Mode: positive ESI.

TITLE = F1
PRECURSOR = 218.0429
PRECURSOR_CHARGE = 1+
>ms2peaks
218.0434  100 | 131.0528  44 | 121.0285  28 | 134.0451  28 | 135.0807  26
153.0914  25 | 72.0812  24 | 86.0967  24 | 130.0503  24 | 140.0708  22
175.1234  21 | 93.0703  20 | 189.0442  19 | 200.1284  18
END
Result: Best ion formula, uncertain: C9H9NNaO4+. Another ion of the same compound would help confirm this. Much of the strong signal is not assigned to this ion. It comes off at 0.9 min.

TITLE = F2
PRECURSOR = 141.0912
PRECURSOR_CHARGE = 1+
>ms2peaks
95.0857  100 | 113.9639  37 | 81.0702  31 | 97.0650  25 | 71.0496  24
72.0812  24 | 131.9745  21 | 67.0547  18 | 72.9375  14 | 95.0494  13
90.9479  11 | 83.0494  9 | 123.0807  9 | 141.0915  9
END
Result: Likely formula C8H12O2 ([M+H]+, ion C8H13O2+). Confidence 0.73. It comes off at 0.9 min.
Peaks:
67.0547: C5H7+ (loss of C3H6O2)
71.0496: C4H7O+ (loss of C4H6O)
81.0702: C6H9+ (loss of C2H4O2)
83.0494: C5H7O+ (loss of C3H6O)
95.0494: C6H7O+ (loss of C2H6O)
95.0857: C7H11+ (loss of CH2O2)
97.0650: C6H9O+ (loss of C2H4O)
123.0807: C8H11O+ (loss of H2O)
141.0915: precursor

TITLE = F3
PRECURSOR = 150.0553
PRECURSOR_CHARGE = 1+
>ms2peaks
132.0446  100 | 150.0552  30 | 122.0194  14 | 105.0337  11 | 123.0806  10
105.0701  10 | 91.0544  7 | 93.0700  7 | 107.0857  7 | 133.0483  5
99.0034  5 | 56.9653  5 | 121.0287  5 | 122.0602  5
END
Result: Likely formula C8H7NO2 ([M+H]+, ion C8H8NO2+). Confidence 0.84. It comes off at 0.9 min.
Peaks:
91.0544: C7H7+ (loss of CHNO2)
105.0337: C7H5O+ (loss of CH3NO)
121.0287: C7H5O2+ (loss of CH3N)
122.0602: C7H8NO+ (loss of CO)
132.0446: C8H6NO+ (loss of H2O)
150.0552: precursor

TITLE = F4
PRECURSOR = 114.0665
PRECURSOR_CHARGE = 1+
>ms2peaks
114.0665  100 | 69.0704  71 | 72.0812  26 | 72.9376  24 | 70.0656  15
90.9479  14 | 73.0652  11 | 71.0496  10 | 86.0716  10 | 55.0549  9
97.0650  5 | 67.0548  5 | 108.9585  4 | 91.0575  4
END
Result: Best ion formula, uncertain: C4H8N3O+. The call may need more than this one scan. It comes off at 1.0 min.

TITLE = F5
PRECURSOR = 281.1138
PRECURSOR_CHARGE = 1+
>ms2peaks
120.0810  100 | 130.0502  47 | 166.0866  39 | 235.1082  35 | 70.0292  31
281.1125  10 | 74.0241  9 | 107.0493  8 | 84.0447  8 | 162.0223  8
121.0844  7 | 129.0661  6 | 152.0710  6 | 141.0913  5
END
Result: [M+H]+ of C13H16N2O5; best candidate, uncertain: beta-aspartyl-phenylalanine, NC(CC(=O)NC(Cc1ccccc1)C(=O)O)C(=O)O. Confidence 0.58. It comes off at 1.0 min.
Peaks:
70.0292: C3H4NO+
74.0241: C2H4NO2+
84.0447: C4H6NO+ (loss of C9H11NO4)
107.0493: C7H7O+ (loss of C6H10N2O4)
120.0810: C8H10N+ (loss of C5H7NO5)
129.0661: C5H9N2O2+ (loss of C8H8O3)
130.0502: C5H8NO3+ (loss of C8H9NO2)
141.0913: C8H13O2+ (loss of C5H4N2O3)
152.0710: C8H10NO2+ (loss of C5H7NO3)
166.0866: C9H12NO2+ (loss of C4H5NO3)
235.1082: C12H15N2O3+ (loss of CH2O2)
281.1125: precursor
Candidates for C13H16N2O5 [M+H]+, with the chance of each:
0.58 beta-aspartyl-phenylalanine, NC(CC(=O)NC(Cc1ccccc1)C(=O)O)C(=O)O
0.05 Asp-Phe, NC(CC(=O)O)C(=O)NC(Cc1ccccc1)C(=O)O
0.37 something else

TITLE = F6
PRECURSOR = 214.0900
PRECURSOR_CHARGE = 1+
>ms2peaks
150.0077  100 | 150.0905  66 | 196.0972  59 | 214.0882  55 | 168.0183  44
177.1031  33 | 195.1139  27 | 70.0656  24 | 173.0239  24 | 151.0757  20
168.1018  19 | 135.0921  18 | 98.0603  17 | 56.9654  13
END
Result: Small ions: 135.0921 C8H11N2+, 98.0603 C5H8NO+, 70.0656 C4H8N+. Possible markers: 70.0656 (proline immonium). It comes off at 1.0 min.

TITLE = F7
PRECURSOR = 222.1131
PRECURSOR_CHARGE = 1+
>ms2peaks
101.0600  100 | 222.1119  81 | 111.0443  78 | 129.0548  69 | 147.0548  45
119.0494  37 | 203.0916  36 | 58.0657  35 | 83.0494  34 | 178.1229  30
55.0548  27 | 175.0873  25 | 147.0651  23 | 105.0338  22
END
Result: Best ion formula, uncertain: C12H16NO3+. Confidence 0.82. It comes off at 1.0 min.
Peaks:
55.0548: C4H7+ (loss of C8H9NO3)
58.0657: C3H8N+ (loss of C9H8O3)
83.0494: C5H7O+ (loss of C7H9NO2)
101.0600: C5H9O2+ (loss of C7H7NO)
105.0338: C7H5O+ (loss of C5H11NO2)
111.0443: C6H7O2+ (loss of C6H9NO)
119.0494: C8H7O+ (loss of C4H9NO2)
129.0548: C6H9O3+ (loss of C6H7N)
178.1229: C11H16NO+ (loss of CO2)
222.1119: precursor

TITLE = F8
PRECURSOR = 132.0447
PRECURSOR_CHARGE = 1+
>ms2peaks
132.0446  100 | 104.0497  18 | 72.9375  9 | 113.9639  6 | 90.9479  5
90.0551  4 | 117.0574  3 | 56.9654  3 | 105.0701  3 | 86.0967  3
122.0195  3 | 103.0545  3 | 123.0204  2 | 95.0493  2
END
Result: Composition C8H6NO+; not identified further. Another ion of the same compound would help confirm this. It comes off at 1.1 min.

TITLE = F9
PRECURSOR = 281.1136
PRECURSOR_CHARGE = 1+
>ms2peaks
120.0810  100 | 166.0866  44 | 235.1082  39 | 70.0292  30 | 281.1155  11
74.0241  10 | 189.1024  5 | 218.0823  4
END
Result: [M+H]+ of C13H16N2O5; best candidate, uncertain: beta-aspartyl-phenylalanine, NC(CC(=O)NC(Cc1ccccc1)C(=O)O)C(=O)O. Confidence 0.62. It comes off at 1.1 min.
Peaks:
70.0292: C3H4NO+
74.0241: C2H4NO2+
120.0810: C8H10N+ (loss of C5H7NO5)
166.0866: C9H12NO2+ (loss of C4H5NO3)
189.1024: C11H13N2O+ (loss of C2H4O4)
218.0823: C12H12NO3+ (loss of CH5NO2)
235.1082: C12H15N2O3+ (loss of CH2O2)
281.1155: precursor
Candidates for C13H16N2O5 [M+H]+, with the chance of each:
0.62 beta-aspartyl-phenylalanine, NC(CC(=O)NC(Cc1ccccc1)C(=O)O)C(=O)O
0.05 Asp-Phe, NC(CC(=O)O)C(=O)NC(Cc1ccccc1)C(=O)O
0.33 something else

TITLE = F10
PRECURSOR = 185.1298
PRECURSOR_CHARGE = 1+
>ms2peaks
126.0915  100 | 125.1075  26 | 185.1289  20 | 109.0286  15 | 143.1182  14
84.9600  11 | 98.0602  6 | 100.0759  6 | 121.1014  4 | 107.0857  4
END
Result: Likely formula C9H16N2O2 ([M+H]+, ion C9H17N2O2+). Confidence 0.80. It comes off at 1.1 min.
Peaks:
98.0602: C5H8NO+ (loss of C4H9NO)
100.0759: C5H10NO+ (loss of C4H7NO)
107.0857: C8H11+ (loss of CH6N2O2)
125.1075: C7H13N2+ (loss of C2H4O2)
126.0915: C7H12NO+ (loss of C2H5NO)
143.1182: C7H15N2O+ (loss of C2H2O)
185.1289: precursor
Candidates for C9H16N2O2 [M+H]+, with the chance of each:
0.35 N-[3-(2-oxopyrrolidin-1-yl)propyl]acetamide, CC(=O)NCCCN1CCCC1=O
0.65 something else

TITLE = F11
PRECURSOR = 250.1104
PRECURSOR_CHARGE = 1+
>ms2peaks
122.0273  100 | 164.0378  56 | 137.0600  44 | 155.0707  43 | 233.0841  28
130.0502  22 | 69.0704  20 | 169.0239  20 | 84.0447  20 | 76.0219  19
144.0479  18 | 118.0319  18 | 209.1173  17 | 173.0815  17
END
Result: Best ion formula, uncertain: C10H20NO4S+. A better scan would help confirm this. Confidence 0.75. It comes off at 1.2 min.
Peaks:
69.0704: C5H9+ (loss of C5H11NO4S)
76.0219: C2H6NS+ (loss of C8H14O4)
84.0447: C4H6NO+ (loss of C6H14O3S)
118.0319: C4H8NOS+ (loss of C6H12O3)
122.0273: C3H8NO2S+ (loss of C7H12O2)
130.0502: C5H8NO3+ (loss of C5H12OS)
137.0600: C8H9O2+ (loss of C2H11NO2S)
144.0479: C6H10NOS+ (loss of C4H10O3)
155.0707: C8H11O3+ (loss of C2H9NOS)
164.0378: C5H10NO3S+ (loss of C5H10O)
173.0815: C8H13O4+ (loss of C2H7NS)
233.0841: C10H17O4S+ (loss of NH3)

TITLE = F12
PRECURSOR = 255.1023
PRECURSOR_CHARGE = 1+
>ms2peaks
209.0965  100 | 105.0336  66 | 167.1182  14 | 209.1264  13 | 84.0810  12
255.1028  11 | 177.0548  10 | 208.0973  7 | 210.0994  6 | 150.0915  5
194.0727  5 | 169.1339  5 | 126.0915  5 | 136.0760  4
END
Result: Neutral losses: CH2O2 to 209.0965, C6H6 to 177.0548. Small ions: 84.0810 C5H10N+. It comes off at 1.2 min.

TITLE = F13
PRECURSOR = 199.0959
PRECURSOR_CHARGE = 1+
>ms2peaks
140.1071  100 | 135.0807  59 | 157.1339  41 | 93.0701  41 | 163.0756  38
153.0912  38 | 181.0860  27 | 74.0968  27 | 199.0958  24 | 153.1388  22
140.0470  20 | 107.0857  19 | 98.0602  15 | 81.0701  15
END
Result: Best ion formula, uncertain: C10H15O4+. Confidence 0.73. It comes off at 1.2 min.
Peaks:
81.0701: C6H9+ (loss of C4H6O4)
93.0701: C7H9+ (loss of C3H6O4)
107.0857: C8H11+ (loss of C2H4O4)
135.0807: C9H11O+ (loss of CH2O2 + H2O)
140.0470: C7H8O3+•
153.0912: C9H13O2+ (loss of CH2O2)
163.0756: C10H11O2+ (loss of 2 H2O)
181.0860: C10H13O3+ (loss of H2O)
199.0958: precursor

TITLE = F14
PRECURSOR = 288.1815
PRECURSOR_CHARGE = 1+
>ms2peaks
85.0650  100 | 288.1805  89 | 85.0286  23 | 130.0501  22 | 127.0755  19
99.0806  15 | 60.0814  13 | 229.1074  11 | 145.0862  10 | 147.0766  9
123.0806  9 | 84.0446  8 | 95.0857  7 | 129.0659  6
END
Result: Likely formula C14H25NO5 ([M+H]+, ion C14H26NO5+). Confidence 0.89. It comes off at 1.3 min.
Peaks:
60.0814: C3H10N+
84.0446: C4H6NO+
85.0286: C4H5O2+
85.0650: C5H9O+
95.0857: C7H11+ (loss of C7H15NO5)
99.0806: C6H11O+ (loss of C8H15NO4)
123.0806: C8H11O+ (loss of C6H15NO4)
127.0755: C7H11O2+ (loss of C7H15NO3)
130.0501: C5H8NO3+ (loss of C9H18O2)
145.0862: C7H13O3+ (loss of C7H13NO2)
229.1074: C11H17O5+ (loss of C3H9N)
288.1805: precursor
Candidates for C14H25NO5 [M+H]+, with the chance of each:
0.09 C[N+](C)(C)CC(CC(=O)[O-])OC(=O)CC1CCCCO1 (in silico)
0.91 something else

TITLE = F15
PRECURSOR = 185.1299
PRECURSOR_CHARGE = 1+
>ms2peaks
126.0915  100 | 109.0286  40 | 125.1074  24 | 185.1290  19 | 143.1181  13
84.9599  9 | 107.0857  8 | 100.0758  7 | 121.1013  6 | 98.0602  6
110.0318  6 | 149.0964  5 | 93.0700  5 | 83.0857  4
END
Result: Likely formula C9H16N2O2 ([M+H]+, ion C9H17N2O2+). Confidence 0.80. It comes off at 1.3 min.
Peaks:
83.0857: C6H11+ (loss of C3H6N2O2)
93.0700: C7H9+ (loss of C2H8N2O2)
98.0602: C5H8NO+ (loss of C4H9NO)
100.0758: C5H10NO+ (loss of C4H7NO)
107.0857: C8H11+ (loss of CH6N2O2)
125.1074: C7H13N2+ (loss of C2H4O2)
126.0915: C7H12NO+ (loss of C2H5NO)
143.1181: C7H15N2O+ (loss of C2H2O)
185.1290: precursor
Candidates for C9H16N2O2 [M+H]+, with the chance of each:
0.35 N-[3-(2-oxopyrrolidin-1-yl)propyl]acetamide, CC(=O)NCCCN1CCCC1=O
0.65 something else

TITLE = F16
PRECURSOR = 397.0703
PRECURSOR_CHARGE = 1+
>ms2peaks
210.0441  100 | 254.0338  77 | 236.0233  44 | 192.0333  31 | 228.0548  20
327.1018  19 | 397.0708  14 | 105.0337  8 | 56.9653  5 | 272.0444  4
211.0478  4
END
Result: Tentative formulas, best first: C16H17N2O8S+, score 0.50. It comes off at 1.4 min.

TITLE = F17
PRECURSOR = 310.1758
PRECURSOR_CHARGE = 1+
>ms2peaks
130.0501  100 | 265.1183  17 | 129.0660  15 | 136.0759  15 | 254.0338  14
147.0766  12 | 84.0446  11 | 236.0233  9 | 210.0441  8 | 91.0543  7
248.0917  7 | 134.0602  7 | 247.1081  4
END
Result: Best ion formula, uncertain: C15H24N3O4+. Likely class: Carboxylic acids and derivatives. Confidence 0.89. It comes off at 1.5 min.
Peaks:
84.0446: C4H6NO+
91.0543: C7H7+
129.0660: C5H9N2O2+ (loss of C10H15NO2)
130.0501: C5H8NO3+ (loss of C10H16N2O)
134.0602: C8H8NO+ (loss of C7H16N2O3)
136.0759: C8H10NO+ (loss of C7H14N2O3)
147.0766: C5H11N2O3+ (loss of C10H13NO)
247.1081: C13H15N2O3+ (loss of C2H9NO)
265.1183: C13H17N2O4+ (loss of C2H7N)

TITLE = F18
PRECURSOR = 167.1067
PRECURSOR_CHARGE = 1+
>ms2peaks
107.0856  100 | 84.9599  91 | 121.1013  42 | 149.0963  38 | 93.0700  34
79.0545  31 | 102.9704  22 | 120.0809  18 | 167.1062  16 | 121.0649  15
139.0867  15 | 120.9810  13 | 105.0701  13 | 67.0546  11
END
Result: Neutral losses: H2O to 149.0963, CH2O2 to 121.1013, C2H6O to 121.0649, C2H4O2 to 107.0856. Small ions: 121.1013 C9H13+, 120.0809 C8H10N+, 107.0856 C8H11+, 105.0701 C8H9+, 93.0700 C7H9+, 79.0545 C6H7+, 67.0546 C5H7+. Possible markers: 120.0809 (phenylalanine immonium). It comes off at 1.5 min.

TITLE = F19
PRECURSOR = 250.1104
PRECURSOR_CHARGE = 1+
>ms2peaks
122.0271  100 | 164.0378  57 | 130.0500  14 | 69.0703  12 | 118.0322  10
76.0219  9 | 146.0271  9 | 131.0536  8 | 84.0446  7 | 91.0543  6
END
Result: Likely formula C10H19NO4S ([M+H]+, ion C10H20NO4S+). Likely class: Carboxylic acids and derivatives. Confidence 0.71. It comes off at 1.5 min.
Peaks:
69.0703: C5H9+ (loss of C5H11NO4S)
76.0219: C2H6NS+ (loss of C8H14O4)
84.0446: C4H6NO+ (loss of C6H14O3S)
91.0543: C7H7+ (loss of C3H13NO4S)
118.0322: C4H8NOS+ (loss of C6H12O3)
122.0271: C3H8NO2S+ (loss of C7H12O2)
130.0500: C5H8NO3+ (loss of C5H12OS)
131.0536: C6H11OS+ (loss of C4H9NO3)
146.0271: C5H8NO2S+ (loss of C5H12O2)
164.0378: C5H10NO3S+ (loss of C5H10O)
Candidates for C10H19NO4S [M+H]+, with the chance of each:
0.18 N-acetylfelinine*, CC(=O)NC(CSC(C)(C)CCO)C(=O)O
0.82 something else

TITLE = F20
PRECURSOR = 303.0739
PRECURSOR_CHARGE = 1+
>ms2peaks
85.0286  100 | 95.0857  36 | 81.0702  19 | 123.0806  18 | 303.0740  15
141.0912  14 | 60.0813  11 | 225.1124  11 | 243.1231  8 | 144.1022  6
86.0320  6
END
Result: [M+K]+ of C13H16N2O4, probably Phenylacetylglutamine, NC(=O)CCC(NC(=O)Cc1ccccc1)C(=O)O. Another ion of the same compound would help confirm this. Confidence 0.85. It comes off at 1.6 min.
Peaks:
60.0813: C3H10N+
81.0702: C6H9+
85.0286: C4H5O2+
95.0857: C7H11+
123.0806: C8H11O+ (loss of C5H5KN2O3)
141.0912: C8H13O2+ (loss of C5H3KN2O2)
144.1022: C7H14NO2+ (loss of C6H2KNO2)
303.0740: precursor

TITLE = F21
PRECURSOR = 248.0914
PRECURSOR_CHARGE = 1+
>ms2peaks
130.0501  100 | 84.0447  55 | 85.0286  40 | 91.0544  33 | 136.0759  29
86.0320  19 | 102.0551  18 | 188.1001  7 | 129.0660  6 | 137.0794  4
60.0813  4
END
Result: [M+H-H2O]+ of C13H15NO5; a weak lead is N-Phenylacetylglutamic acid, O=C(O)CCC(NC(=O)Cc1ccccc1)C(=O)O or something close to it. Confidence 0.62. It comes off at 1.6 min.
Peaks:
84.0447: C4H6NO+ (loss of C9H8O3)
85.0286: C4H5O2+ (loss of C9H9NO2)
91.0544: C7H7+ (loss of C6H7NO4)
102.0551: C4H8NO2+ (loss of C9H6O2)
130.0501: C5H8NO3+ (loss of C8H6O)
136.0759: C8H10NO+ (loss of C5H4O3)
Candidates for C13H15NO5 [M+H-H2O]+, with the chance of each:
0.44 N-Phenylacetylglutamic acid, O=C(O)CCC(NC(=O)Cc1ccccc1)C(=O)O
0.56 something else

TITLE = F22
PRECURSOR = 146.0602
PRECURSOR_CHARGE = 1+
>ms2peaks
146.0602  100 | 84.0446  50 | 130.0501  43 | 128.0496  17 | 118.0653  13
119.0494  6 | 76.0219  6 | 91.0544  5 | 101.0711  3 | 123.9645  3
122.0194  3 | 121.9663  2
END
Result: Composition C9H8NO+; not identified further. It comes off at 1.6 min.

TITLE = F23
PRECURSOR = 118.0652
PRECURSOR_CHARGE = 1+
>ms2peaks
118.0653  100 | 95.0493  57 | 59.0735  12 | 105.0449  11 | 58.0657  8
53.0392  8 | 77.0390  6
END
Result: Best ion formula, uncertain: C8H8N+. It comes off at 1.7 min.

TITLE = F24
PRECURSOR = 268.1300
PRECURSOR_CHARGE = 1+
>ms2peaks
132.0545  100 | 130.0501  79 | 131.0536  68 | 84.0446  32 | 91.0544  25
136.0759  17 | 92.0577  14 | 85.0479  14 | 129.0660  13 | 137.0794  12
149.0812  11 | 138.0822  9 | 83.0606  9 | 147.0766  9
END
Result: Small ions: 147.0766 C5H11N2O3+, 130.0501 C5H8NO3+, 129.0660 C5H9N2O2+, 91.0544 C7H7+, 84.0446 C4H6NO+, 83.0606 C4H7N2+. Possible markers: 91.0544 (benzyl or tropylium), 84.0446 (glutamate or glutamine fragment). It comes off at 1.7 min.

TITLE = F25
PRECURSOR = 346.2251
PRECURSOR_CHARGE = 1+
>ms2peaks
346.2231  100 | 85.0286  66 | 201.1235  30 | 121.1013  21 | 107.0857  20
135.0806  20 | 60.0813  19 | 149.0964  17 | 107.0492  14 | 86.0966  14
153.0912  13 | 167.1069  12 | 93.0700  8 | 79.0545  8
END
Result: Likely formula C17H31NO6 ([M+H]+, ion C17H32NO6+). Likely class: Fatty Acyls. Confidence 0.88. It comes off at 1.8 min.
Peaks:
60.0813: C3H10N+
79.0545: C6H7+
85.0286: C4H5O2+
86.0966: C5H12N+
93.0700: C7H9+
107.0492: C7H7O+
107.0857: C8H11+
121.1013: C9H13+
135.0806: C9H11O+
149.0964: C10H13O+ (loss of C7H19NO5)
153.0912: C9H13O2+ (loss of C8H19NO4)
167.1069: C10H15O2+ (loss of C7H17NO4)
346.2231: precursor

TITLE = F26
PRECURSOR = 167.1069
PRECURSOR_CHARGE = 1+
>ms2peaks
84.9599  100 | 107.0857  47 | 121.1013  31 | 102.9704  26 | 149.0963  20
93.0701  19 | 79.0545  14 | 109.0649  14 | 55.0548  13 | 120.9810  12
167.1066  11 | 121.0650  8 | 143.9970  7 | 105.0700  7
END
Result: Likely formula C10H14O2 ([M+H]+, ion C10H15O2+). Confidence 0.82. It comes off at 1.8 min.
Peaks:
55.0548: C4H7+ (loss of C6H8O2)
79.0545: C6H7+ (loss of C4H8O2)
93.0701: C7H9+ (loss of C3H6O2)
105.0700: C8H9+ (loss of C2H6O2)
107.0857: C8H11+ (loss of C2H4O2)
109.0649: C7H9O+ (loss of C3H6O)
121.0650: C8H9O+ (loss of C2H6O)
121.1013: C9H13+ (loss of CH2O2)
149.0963: C10H13O+ (loss of H2O)
167.1066: precursor

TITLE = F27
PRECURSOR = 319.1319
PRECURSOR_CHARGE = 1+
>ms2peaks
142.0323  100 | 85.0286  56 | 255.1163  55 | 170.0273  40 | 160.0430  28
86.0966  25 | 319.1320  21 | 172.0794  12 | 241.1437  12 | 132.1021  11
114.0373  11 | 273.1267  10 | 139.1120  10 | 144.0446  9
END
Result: Neutral losses: CH2O2 + H2O to 255.1163. Tentative formulas, best first: C13H23N2O5S+, score 0.64. The first would be C13H22N2O5S as [M+H]+. If C13H23N2O5S+: fragment formulas: 273.1267 C12H21N2O3S+, 255.1163 C12H19N2O2S+, 241.1437 C13H21O4+, 172.0794 C8H14NOS+, 170.0273 C7H8NO2S+, 160.0430 C6H10NO2S+, 144.0446 C9H6NO+, 142.0323 C6H8NOS+, 139.1120 C9H15O+, 132.1021 C6H14NO2+, 114.0373 C5H8NS+, 86.0966 C5H12N+, 85.0286 C4H5O2+. It comes off at 2.1 min.

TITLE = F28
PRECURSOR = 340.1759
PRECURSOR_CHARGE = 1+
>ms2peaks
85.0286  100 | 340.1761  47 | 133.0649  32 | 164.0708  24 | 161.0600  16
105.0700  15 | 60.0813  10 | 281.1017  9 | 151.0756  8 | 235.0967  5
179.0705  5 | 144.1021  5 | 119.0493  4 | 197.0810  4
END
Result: Tentatively the lipid CAR 10:4;O2 (C17H25NO6, [M+H]+). Confidence 0.54. It comes off at 2.2 min.
Peaks:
60.0813: C3H10N+
85.0286: C4H5O2+
105.0700: C8H9+
119.0493: C8H7O+
133.0649: C9H9O+
144.1021: C7H14NO2+ (loss of C10H12O4)
151.0756: C9H11O2+ (loss of C8H15NO4)
161.0600: C10H9O2+ (loss of C7H17NO4)
164.0708: C9H10NO2+ (loss of C8H16O4)
179.0705: C10H11O3+ (loss of C7H15NO3)
197.0810: C10H13O4+ (loss of C7H13NO2)
235.0967: C13H15O4+ (loss of C4H11NO2)
281.1017: C14H17O6+ (loss of C3H9N)
340.1761: precursor

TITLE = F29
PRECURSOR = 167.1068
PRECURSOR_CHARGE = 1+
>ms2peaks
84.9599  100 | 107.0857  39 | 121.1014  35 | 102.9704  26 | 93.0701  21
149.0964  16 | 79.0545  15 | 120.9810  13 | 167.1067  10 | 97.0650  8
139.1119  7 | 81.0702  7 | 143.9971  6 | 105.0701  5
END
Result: Composition C10H15O2+; not identified further. May be an in-source fragment. It comes off at 2.4 min.

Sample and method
Species: Homo sapiens
Mass spectrometer: Q Exactive
Study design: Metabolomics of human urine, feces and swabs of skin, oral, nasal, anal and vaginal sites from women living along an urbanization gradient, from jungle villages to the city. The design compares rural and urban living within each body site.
Clinical group: healthy
Extract: methanol
Method: C18 positive ESI, Q Exactive
Material: urine
Dataset: Amerindians UrbanizationGradient
Accession: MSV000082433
